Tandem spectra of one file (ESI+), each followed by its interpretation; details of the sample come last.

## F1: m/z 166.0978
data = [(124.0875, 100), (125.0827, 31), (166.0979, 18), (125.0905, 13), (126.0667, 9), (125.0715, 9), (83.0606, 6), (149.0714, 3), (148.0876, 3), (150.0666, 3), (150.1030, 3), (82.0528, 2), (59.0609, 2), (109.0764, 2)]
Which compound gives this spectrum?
C8H12N3O+; most likely C8H11N3O as [M+H]+. No structure assigned. Observed at 7.2 min.
Candidates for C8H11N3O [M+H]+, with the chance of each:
  N-(2,5-dimethylpyrimidin-4-yl)acetamide, CC(=O)Nc1nc(C)ncc1C (in silico), p=0.09
  CC(=O)Nc1cnc(C)nc1C (in silico), p=0.04
  CC(=O)Nc1nc(C)cnc1C (in silico), p=0.04
  not listed, p=0.83
Peak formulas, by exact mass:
  83.0606 C4H7N2+
  124.0875 C6H10N3+
  125.0715 C6H9N2O+
  126.0667 C5H8N3O+
  166.0979 C8H12N3O+ precursor

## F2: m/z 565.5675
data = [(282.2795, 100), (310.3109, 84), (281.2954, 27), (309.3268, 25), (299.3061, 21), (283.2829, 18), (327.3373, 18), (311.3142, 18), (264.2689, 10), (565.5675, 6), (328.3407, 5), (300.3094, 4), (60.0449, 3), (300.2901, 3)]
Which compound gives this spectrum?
Likely N-[2-(hexadecanoylamino)ethyl]octadecanamide, CCCCCCCCCCCCCCCCCC(=O)NCCNC(=O)CCCCCCCCCCCCCCC or a close isomer (C36H72N2O2, [M+H]+). Observed at 7.2 min.
Candidates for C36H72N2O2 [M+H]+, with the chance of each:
  N-[2-(hexadecanoylamino)ethyl]octadecanamide, CCCCCCCCCCCCCCCCCC(=O)NCCNC(=O)CCCCCCCCCCCCCCC, p=0.73
  not listed, p=0.27
Peak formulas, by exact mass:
  264.2689 C18H34N+
  281.2954 C18H37N2+
  282.2795 C18H36NO+
  299.3061 C18H39N2O+
  309.3268 C20H41N2+
  310.3109 C20H40NO+
  327.3373 C20H43N2O+
  565.5675 C36H73N2O2+ precursor

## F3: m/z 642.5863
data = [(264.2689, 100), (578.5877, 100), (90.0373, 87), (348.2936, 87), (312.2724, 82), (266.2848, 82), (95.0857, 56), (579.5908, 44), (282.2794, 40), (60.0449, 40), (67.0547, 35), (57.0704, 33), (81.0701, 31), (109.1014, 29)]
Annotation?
C39H80NO3S+; most likely C39H79NO3S as [M+H]+. No structure assigned. Observed at 6.9 min.
Peak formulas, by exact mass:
  57.0704 C4H9+
  60.0449 C2H6NO+
  67.0547 C5H7+
  81.0701 C6H9+
  90.0373 C3H8NS+
  95.0857 C7H11+
  109.1014 C8H13+
  264.2689 C18H34N+
  266.2848 C18H36N+
  282.2794 C18H36NO+
  312.2724 C19H38NS+
  348.2936 C19H42NO2S+
  578.5877 C38H76NO2+

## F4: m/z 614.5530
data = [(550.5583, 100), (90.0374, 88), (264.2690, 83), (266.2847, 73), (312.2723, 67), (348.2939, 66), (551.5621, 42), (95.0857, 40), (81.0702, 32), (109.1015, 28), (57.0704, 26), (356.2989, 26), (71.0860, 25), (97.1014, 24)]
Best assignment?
Ion formula probably C37H76NO3S+. Observed at 7.0 min.
Peak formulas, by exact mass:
  57.0704 C4H9+
  71.0860 C5H11+
  81.0702 C6H9+
  90.0374 C3H8NS+
  95.0857 C7H11+
  97.1014 C7H13+
  109.1015 C8H13+
  264.2690 C18H34N+
  266.2847 C18H36N+
  312.2723 C19H38NS+
  348.2939 C19H42NO2S+
  356.2989 C21H42NOS+
  550.5583 C36H72NO2+

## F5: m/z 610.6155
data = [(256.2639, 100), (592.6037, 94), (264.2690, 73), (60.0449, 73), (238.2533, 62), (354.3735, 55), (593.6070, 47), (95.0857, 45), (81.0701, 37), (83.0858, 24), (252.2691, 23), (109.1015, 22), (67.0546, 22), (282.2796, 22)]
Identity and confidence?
A weak lead: Cer 39:0;O2, C39H79NO3, [M+H]+. Observed at 7.3 min.
Peak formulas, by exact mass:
  60.0449 C2H6NO+
  67.0546 C5H7+
  81.0701 C6H9+
  83.0858 C6H11+
  95.0857 C7H11+
  109.1015 C8H13+
  238.2533 C16H32N+
  252.2691 C17H34N+
  256.2639 C16H34NO+
  264.2690 C18H34N+
  282.2796 C18H36NO+
  354.3735 C23H48NO+
  592.6037 C39H78NO2+

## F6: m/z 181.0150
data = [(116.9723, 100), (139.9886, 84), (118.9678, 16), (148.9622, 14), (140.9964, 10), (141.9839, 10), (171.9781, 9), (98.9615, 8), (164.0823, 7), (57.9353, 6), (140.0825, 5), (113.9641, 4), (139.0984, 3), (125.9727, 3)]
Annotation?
Reads as inorganic or metal-containing ion. Observed at 7.0 min.

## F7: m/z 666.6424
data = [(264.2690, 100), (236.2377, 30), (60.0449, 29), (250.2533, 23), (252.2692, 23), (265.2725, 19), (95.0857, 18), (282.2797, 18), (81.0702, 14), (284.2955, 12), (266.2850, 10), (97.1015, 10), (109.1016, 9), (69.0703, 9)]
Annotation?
C42H84NO4+; most likely C42H83NO4 as [M+H]+. No structure assigned. Observed at 7.0 min.
Peak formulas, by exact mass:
  60.0449 C2H6NO+
  69.0703 C5H9+
  81.0702 C6H9+
  95.0857 C7H11+
  97.1015 C7H13+
  109.1016 C8H13+
  236.2377 C16H30N+
  250.2533 C17H32N+
  252.2692 C17H34N+
  264.2690 C18H34N+
  266.2850 C18H36N+
  282.2797 C18H36NO+
  284.2955 C18H38NO+

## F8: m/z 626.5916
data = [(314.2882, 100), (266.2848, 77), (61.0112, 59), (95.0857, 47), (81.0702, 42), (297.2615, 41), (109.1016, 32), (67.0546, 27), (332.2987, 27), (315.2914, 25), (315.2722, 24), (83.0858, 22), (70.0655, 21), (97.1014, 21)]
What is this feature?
Ion formula probably C39H80NO2S+. Observed at 7.0 min.
Candidates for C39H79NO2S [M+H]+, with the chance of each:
  CCCCCCCCCCCCCCCCCCCC(=O)NC(CSC)C(O)CCCCCCCCCCCCCCC (in silico), p=0.12
  not listed, p=0.88
Peak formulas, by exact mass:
  61.0112 C2H5S+
  67.0546 C5H7+
  70.0655 C4H8N+
  81.0702 C6H9+
  83.0858 C6H11+
  95.0857 C7H11+
  97.1014 C7H13+
  109.1016 C8H13+
  266.2848 C18H36N+
  297.2615 C19H37S+
  314.2882 C19H40NS+
  315.2722 C19H39OS+
  332.2987 C19H42NOS+

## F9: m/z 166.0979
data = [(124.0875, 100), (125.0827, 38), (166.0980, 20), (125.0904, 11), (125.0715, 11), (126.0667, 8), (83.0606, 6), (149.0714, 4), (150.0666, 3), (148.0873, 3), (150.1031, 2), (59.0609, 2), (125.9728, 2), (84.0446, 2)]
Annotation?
C8H12N3O+; most likely C8H11N3O as [M+H]+. No structure assigned. Observed at 7.0 min.
Candidates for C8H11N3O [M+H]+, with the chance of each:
  N-(2,5-dimethylpyrimidin-4-yl)acetamide, CC(=O)Nc1nc(C)ncc1C (in silico), p=0.09
  CC(=O)Nc1cnc(C)nc1C (in silico), p=0.04
  CC(=O)Nc1nc(C)cnc1C (in silico), p=0.04
  not listed, p=0.83
Peak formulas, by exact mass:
  83.0606 C4H7N2+
  124.0875 C6H10N3+
  125.0715 C6H9N2O+
  126.0667 C5H8N3O+
  149.0714 C8H9N2O+
  166.0980 C8H12N3O+ precursor

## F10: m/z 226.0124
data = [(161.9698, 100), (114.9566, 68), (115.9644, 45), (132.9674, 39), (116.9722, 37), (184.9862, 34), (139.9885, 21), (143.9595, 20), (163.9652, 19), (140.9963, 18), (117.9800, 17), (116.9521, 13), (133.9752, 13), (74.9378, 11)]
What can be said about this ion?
Reads as inorganic or metal-containing ion. Observed at 7.1 min.

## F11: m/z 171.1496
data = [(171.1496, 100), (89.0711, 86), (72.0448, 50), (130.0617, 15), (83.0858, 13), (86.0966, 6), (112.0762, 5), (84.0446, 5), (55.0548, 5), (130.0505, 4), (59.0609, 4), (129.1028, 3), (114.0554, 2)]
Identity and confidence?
C9H19N2O+; most likely C9H18N2O as [M+H]+. No structure assigned. Observed at 7.1 min.
Candidates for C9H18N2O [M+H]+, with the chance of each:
  3-Cyclohexyl-1,1-dimethylurea, CN(C)C(=O)NC1CCCCC1, p=0.45
  not listed, p=0.55
Peak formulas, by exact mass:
  55.0548 C4H7+
  59.0609 C2H7N2+
  72.0448 C3H6NO+
  83.0858 C6H11+
  84.0446 C4H6NO+
  86.0966 C5H12N+
  89.0711 C3H9N2O+
  112.0762 C6H10NO+
  171.1496 C9H19N2O+ precursor

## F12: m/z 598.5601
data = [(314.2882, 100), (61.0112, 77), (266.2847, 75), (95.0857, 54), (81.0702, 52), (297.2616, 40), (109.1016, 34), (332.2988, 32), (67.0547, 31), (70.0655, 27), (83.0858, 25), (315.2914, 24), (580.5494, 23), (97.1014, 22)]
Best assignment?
Ion formula probably C37H76NO2S+. Observed at 7.1 min.
Peak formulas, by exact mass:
  61.0112 C2H5S+
  67.0547 C5H7+
  70.0655 C4H8N+
  81.0702 C6H9+
  83.0858 C6H11+
  95.0857 C7H11+
  97.1014 C7H13+
  109.1016 C8H13+
  266.2847 C18H36N+
  297.2616 C19H37S+
  314.2882 C19H40NS+
  332.2988 C19H42NOS+
  580.5494 C37H74NOS+

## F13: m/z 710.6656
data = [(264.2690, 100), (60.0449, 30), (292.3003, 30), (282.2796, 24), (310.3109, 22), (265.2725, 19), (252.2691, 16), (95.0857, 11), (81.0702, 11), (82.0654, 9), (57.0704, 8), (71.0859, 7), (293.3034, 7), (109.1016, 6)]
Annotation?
A weak lead: Cer 44:1;O4, C44H87NO5, [M+H]+. Observed at 7.0 min.
Peak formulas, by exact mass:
  57.0704 C4H9+
  60.0449 C2H6NO+
  71.0859 C5H11+
  81.0702 C6H9+
  82.0654 C5H8N+
  95.0857 C7H11+
  109.1016 C8H13+
  252.2691 C17H34N+
  264.2690 C18H34N+
  282.2796 C18H36NO+
  292.3003 C20H38N+
  310.3109 C20H40NO+

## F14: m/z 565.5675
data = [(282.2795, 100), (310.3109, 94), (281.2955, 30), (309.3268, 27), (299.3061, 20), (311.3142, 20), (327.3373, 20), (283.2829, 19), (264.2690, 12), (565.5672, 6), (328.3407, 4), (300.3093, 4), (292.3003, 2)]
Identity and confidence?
Likely N-[2-(hexadecanoylamino)ethyl]octadecanamide, CCCCCCCCCCCCCCCCCC(=O)NCCNC(=O)CCCCCCCCCCCCCCC or a close isomer (C36H72N2O2, [M+H]+). Class: Fatty Acyls. Observed at 7.0 min.
Candidates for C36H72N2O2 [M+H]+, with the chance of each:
  N-[2-(hexadecanoylamino)ethyl]octadecanamide, CCCCCCCCCCCCCCCCCC(=O)NCCNC(=O)CCCCCCCCCCCCCCC, p=0.73
  not listed, p=0.27
Peak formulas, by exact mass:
  264.2690 C18H34N+
  281.2955 C18H37N2+
  282.2795 C18H36NO+
  299.3061 C18H39N2O+
  309.3268 C20H41N2+
  310.3109 C20H40NO+
  327.3373 C20H43N2O+
  565.5672 C36H73N2O2+ precursor

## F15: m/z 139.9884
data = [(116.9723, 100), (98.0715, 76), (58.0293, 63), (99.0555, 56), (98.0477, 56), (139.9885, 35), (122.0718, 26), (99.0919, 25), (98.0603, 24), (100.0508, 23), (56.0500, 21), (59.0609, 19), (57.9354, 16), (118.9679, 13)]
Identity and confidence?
Not annotated. Observed at 6.9 min.

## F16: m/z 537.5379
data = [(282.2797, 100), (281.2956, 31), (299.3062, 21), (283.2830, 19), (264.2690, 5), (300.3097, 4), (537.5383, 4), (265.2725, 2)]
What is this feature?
[M+H]+ of C34H68N2O2; a weak lead is N-[2-(hexadecanoylamino)ethyl]hexadecanamide, CCCCCCCCCCCCCCCC(=O)NCCNC(=O)CCCCCCCCCCCCCCC or something close to it. Observed at 7.1 min.
Candidates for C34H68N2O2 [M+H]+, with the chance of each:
  N-[2-(hexadecanoylamino)ethyl]hexadecanamide, CCCCCCCCCCCCCCCC(=O)NCCNC(=O)CCCCCCCCCCCCCCC, p=0.68
  not listed, p=0.32
Peak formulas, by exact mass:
  264.2690 C18H34N+
  281.2956 C18H37N2+
  282.2797 C18H36NO+
  299.3062 C18H39N2O+
  537.5383 C34H69N2O2+ precursor

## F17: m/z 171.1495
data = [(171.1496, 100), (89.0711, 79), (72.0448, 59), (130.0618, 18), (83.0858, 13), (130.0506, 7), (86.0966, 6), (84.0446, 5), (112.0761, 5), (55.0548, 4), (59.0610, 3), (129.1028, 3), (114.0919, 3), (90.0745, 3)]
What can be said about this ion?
C9H19N2O+; most likely C9H18N2O as [M+H]+. No structure assigned. Observed at 7.0 min.
Candidates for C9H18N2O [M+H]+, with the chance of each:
  3-Cyclohexyl-1,1-dimethylurea, CN(C)C(=O)NC1CCCCC1, p=0.45
  not listed, p=0.55
Peak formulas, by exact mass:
  55.0548 C4H7+
  59.0610 C2H7N2+
  72.0448 C3H6NO+
  83.0858 C6H11+
  84.0446 C4H6NO+
  86.0966 C5H12N+
  89.0711 C3H9N2O+
  112.0761 C6H10NO+
  171.1496 C9H19N2O+ precursor

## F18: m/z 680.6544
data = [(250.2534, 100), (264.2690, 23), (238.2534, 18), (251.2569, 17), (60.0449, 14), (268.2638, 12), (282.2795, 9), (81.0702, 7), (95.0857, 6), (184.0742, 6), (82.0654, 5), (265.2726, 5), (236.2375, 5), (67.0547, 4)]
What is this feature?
C43H86NO4+; most likely C43H85NO4 as [M+H]+. No structure assigned. Observed at 7.1 min.
Peak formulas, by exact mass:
  60.0449 C2H6NO+
  67.0547 C5H7+
  81.0702 C6H9+
  82.0654 C5H8N+
  95.0857 C7H11+
  236.2375 C16H30N+
  238.2534 C16H32N+
  250.2534 C17H32N+
  264.2690 C18H34N+
  268.2638 C17H34NO+
  282.2795 C18H36NO+

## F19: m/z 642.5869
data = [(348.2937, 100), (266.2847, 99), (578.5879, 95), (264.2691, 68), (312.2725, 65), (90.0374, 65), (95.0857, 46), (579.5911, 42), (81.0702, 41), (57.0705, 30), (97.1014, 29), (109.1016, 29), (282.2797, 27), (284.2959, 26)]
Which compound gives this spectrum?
C39H80NO3S+; most likely C39H79NO3S as [M+H]+. No structure assigned. Observed at 7.1 min.
Peak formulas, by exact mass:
  57.0705 C4H9+
  81.0702 C6H9+
  90.0374 C3H8NS+
  95.0857 C7H11+
  97.1014 C7H13+
  109.1016 C8H13+
  264.2691 C18H34N+
  266.2847 C18H36N+
  282.2797 C18H36NO+
  284.2959 C18H38NO+
  312.2725 C19H38NS+
  348.2937 C19H42NO2S+
  578.5879 C38H76NO2+

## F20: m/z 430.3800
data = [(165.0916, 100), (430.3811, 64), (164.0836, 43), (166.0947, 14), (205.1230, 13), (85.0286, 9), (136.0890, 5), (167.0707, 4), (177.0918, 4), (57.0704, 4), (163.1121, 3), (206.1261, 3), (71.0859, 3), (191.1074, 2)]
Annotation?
Fragments with one fitting formula: 85.0286 C4H5O2+. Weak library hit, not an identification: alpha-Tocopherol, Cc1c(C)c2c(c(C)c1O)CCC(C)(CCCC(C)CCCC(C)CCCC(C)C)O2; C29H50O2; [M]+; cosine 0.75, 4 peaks. Observed at 7.1 min.

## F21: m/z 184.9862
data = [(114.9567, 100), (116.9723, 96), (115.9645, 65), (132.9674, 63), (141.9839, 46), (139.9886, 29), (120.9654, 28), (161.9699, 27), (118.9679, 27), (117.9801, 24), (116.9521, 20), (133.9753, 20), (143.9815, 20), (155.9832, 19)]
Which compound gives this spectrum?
Reads as inorganic or metal-containing ion. Observed at 7.2 min.

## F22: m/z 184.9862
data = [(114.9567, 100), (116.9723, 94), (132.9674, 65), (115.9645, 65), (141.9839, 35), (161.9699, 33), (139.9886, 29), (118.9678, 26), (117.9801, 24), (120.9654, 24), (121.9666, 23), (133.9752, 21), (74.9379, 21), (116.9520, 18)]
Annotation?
Reads as inorganic or metal-containing ion. Observed at 6.9 min.

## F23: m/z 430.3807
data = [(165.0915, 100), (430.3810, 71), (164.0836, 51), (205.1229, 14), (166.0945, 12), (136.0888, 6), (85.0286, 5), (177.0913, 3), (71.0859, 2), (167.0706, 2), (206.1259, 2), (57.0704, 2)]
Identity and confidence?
Fragments with one fitting formula: 85.0286 C4H5O2+. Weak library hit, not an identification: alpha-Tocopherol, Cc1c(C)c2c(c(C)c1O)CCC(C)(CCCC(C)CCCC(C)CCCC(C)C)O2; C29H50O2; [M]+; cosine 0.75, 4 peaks. Observed at 7.3 min.

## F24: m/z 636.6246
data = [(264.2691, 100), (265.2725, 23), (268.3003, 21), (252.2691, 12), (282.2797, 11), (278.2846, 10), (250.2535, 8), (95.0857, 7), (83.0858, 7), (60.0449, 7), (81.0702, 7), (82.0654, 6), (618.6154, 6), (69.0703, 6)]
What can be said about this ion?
Fragments with one fitting formula: 95.0857 C7H11+, 83.0858 C6H11+, 82.0654 C5H8N+, 81.0702 C6H9+, 69.0703 C5H9+, 60.0449 C2H6NO+. Observed at 7.1 min.

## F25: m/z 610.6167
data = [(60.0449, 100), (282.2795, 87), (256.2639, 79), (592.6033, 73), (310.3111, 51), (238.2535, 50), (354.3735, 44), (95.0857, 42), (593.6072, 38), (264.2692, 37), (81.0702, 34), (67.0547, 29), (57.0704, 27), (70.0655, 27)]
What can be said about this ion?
A weak lead: Cer 39:0;O2, C39H79NO3, [M+H]+. Observed at 7.1 min.
Peak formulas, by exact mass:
  57.0704 C4H9+
  60.0449 C2H6NO+
  67.0547 C5H7+
  70.0655 C4H8N+
  81.0702 C6H9+
  95.0857 C7H11+
  238.2535 C16H32N+
  256.2639 C16H34NO+
  264.2692 C18H34N+
  282.2795 C18H36NO+
  310.3111 C20H40NO+
  354.3735 C23H48NO+
  592.6033 C39H78NO2+

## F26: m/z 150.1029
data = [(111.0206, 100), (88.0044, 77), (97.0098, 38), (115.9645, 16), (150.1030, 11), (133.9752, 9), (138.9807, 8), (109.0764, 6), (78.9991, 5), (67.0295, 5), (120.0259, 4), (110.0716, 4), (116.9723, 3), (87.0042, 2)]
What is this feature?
Ion formula probably C8H12N3+. This spectrum alone may not be enough to confirm it. Much of the strong signal is not assigned to this ion. Observed at 7.1 min.

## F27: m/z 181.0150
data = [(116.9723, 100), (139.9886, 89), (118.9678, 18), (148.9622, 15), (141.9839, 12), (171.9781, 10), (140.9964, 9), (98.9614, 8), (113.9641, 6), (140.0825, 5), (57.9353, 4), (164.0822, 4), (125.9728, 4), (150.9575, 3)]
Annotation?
Reads as inorganic or metal-containing ion. Observed at 7.2 min.

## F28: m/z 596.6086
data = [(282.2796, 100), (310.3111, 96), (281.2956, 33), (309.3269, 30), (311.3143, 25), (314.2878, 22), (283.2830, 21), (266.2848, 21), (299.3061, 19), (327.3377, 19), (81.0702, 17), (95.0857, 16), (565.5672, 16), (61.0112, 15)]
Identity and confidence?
Precursor loses CH5N to 565.5672. Fragments with one fitting formula: 95.0857 C7H11+, 81.0702 C6H9+. Observed at 7.0 min.

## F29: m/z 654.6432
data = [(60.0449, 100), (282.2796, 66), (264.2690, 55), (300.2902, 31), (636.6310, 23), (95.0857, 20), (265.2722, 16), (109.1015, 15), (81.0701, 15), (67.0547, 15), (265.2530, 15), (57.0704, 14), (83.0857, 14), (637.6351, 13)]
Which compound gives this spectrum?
C41H84NO4+; most likely C41H83NO4 as [M+H]+. No structure assigned. A better scan would help confirm this. Observed at 6.9 min.
Peak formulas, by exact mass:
  57.0704 C4H9+
  60.0449 C2H6NO+
  67.0547 C5H7+
  81.0701 C6H9+
  83.0857 C6H11+
  95.0857 C7H11+
  109.1015 C8H13+
  264.2690 C18H34N+
  265.2530 C18H33O+
  282.2796 C18H36NO+
  300.2902 C18H38NO2+
  636.6310 C41H82NO3+

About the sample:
Organism or sample type: Mus musculus
Instrument: Q-Exactive
Material: feces
Project: assorted dataset
Keywords: hypoxia atherosclerosis sleep apnea
